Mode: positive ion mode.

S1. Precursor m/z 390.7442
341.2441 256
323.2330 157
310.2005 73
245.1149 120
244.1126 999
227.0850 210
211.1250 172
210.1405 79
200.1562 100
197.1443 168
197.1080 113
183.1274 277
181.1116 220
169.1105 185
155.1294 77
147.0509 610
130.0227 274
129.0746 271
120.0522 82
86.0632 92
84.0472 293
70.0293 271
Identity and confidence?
By mass alone: 155.1294 C7H15N4+, 70.0293 C3H4NO+. Retention 159 s.

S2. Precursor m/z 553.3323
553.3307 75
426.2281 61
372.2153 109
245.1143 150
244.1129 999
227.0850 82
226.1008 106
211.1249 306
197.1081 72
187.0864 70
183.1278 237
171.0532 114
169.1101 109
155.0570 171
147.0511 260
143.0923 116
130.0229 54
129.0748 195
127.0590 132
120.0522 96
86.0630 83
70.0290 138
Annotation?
By mass alone: 143.0923 C5H11N4O+, 70.0290 C3H4NO+. Retention 158 s.

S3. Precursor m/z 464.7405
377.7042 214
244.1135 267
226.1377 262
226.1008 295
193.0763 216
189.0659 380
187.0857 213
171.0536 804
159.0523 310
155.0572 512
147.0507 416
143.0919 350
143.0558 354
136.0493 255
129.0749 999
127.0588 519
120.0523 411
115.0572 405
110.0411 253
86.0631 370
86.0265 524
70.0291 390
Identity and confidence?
By mass alone: 70.0291 C3H4NO+. Retention 149 s.

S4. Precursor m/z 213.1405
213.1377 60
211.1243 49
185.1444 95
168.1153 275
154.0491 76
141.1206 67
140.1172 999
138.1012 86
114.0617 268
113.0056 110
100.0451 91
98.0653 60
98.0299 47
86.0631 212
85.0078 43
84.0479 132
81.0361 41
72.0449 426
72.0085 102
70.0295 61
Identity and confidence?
Unassigned. Retention 181 s.

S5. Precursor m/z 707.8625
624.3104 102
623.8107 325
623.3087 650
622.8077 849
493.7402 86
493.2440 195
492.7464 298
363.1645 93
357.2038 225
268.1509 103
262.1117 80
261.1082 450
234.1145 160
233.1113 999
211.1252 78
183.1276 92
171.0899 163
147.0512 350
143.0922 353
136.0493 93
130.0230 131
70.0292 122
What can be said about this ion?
By mass alone: 143.0922 C5H11N4O+, 70.0292 C3H4NO+. Retention 167 s.

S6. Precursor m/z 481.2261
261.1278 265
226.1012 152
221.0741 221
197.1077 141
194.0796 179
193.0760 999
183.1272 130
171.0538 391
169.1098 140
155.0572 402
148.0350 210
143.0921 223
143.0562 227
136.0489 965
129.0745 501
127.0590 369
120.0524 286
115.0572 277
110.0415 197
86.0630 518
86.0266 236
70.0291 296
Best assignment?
By mass alone: 70.0291 C3H4NO+. Retention 146 s.

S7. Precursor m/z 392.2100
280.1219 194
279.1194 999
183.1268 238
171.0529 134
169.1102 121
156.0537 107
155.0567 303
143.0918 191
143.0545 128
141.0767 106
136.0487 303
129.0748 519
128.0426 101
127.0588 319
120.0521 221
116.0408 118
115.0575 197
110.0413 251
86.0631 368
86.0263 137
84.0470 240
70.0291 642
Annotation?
By mass alone: 141.0767 C5H9N4O+, 70.0291 C3H4NO+. Retention 149 s.

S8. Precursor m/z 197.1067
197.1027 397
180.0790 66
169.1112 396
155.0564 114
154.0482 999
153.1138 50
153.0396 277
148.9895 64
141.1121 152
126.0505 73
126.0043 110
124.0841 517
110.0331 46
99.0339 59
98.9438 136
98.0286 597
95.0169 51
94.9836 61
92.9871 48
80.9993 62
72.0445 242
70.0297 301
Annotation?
Neutral losses: CO to 169.1112. Retention 240 s.

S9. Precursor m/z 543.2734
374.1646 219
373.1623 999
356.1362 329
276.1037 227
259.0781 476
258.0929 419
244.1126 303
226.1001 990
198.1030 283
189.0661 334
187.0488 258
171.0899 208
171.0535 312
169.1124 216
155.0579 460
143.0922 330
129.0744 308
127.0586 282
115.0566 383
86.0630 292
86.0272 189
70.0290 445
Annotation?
By mass alone: 143.0922 C5H11N4O+, 70.0290 C3H4NO+. Retention 122 s.

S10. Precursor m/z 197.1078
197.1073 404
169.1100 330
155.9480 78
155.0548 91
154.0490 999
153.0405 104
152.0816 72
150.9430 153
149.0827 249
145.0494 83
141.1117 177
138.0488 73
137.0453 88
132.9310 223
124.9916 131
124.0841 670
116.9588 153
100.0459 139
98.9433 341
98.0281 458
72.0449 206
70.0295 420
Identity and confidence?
Unknown. Retention 128 s.

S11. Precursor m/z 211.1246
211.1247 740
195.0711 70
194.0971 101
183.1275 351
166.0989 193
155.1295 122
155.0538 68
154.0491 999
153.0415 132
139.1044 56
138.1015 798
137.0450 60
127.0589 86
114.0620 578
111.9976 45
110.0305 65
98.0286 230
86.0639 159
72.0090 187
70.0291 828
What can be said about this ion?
Neutral losses: NH3 to 194.0971. Retention 160 s.

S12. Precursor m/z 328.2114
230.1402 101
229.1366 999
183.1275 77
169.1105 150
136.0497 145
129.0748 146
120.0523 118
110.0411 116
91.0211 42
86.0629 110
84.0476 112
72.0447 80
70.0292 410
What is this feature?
By mass alone: 72.0447 C3H6NO+, 70.0292 C3H4NO+. Retention 149 s.

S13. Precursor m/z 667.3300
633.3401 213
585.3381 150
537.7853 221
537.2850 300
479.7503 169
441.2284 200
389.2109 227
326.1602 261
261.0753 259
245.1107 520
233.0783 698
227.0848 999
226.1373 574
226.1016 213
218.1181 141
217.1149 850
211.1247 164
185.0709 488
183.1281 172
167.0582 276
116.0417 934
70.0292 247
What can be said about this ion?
Neutral losses: H2S to 633.3401. By mass alone: 70.0292 C3H4NO+. Retention 185 s.

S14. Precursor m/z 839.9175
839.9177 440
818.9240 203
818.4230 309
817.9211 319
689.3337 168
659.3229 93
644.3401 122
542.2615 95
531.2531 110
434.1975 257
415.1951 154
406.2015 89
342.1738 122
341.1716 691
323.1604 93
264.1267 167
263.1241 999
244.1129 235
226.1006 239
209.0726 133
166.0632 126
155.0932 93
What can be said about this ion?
By mass alone: 155.0932 C6H11N4O+. Retention 200 s.

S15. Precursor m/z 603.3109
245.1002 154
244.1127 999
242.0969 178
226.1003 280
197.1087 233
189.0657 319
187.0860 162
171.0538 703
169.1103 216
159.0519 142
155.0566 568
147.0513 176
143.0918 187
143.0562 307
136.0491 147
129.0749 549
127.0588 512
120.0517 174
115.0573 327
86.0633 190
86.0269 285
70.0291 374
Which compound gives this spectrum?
By mass alone: 70.0291 C3H4NO+. Retention 148 s.

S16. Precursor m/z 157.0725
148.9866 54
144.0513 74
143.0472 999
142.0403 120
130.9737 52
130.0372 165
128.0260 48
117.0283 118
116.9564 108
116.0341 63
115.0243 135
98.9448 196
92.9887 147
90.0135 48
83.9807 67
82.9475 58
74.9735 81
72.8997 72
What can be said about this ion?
Neutral losses: C3H6 to 115.0243. By mass alone: 116.0341 C4H6NO3+. Retention 132 s.

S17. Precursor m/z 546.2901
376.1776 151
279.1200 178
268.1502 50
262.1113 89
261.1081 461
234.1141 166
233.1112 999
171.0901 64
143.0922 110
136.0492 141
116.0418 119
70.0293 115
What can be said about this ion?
By mass alone: 143.0922 C5H11N4O+, 70.0293 C3H4NO+. Retention 160 s.

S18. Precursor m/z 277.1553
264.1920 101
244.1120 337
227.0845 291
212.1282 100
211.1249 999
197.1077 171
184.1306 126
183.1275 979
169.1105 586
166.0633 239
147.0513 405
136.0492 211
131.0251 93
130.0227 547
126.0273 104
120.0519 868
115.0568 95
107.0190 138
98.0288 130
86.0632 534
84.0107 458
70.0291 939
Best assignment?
By mass alone: 70.0291 C3H4NO+. Retention 157 s.

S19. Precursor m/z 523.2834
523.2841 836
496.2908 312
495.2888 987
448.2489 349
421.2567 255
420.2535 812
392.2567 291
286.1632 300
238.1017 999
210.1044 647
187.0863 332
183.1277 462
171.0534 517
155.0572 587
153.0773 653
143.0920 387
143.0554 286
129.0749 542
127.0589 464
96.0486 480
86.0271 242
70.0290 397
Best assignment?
Neutral losses: CO to 495.2888. By mass alone: 153.0773 C6H9N4O+, 70.0290 C3H4NO+. Retention 139 s.

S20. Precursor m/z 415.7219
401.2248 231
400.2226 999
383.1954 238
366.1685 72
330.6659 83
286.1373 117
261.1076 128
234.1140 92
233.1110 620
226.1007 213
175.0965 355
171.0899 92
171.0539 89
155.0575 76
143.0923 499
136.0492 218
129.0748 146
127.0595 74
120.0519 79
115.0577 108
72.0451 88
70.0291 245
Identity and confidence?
By mass alone: 143.0923 C5H11N4O+, 70.0291 C3H4NO+. Retention 141 s.

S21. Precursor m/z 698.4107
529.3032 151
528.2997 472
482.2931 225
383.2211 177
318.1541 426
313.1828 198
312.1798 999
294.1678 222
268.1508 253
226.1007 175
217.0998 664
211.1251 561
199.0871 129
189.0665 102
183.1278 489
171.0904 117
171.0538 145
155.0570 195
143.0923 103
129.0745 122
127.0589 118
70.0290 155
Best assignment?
By mass alone: 143.0923 C5H11N4O+, 70.0290 C3H4NO+. Retention 160 s.

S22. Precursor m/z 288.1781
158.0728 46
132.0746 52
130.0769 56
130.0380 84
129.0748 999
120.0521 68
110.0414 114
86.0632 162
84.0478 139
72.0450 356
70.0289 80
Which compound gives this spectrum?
Likely magnesium adduct ion: MgC13H28O5+. Confidence 0.64. Retention 136 s.

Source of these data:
Source given for the study: Skin microbe isolates
Mass spectrometer: impact HD
Sample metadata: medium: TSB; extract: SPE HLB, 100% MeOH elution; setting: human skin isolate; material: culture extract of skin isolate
Study: Human Skin Microbiome Isolates
Tags: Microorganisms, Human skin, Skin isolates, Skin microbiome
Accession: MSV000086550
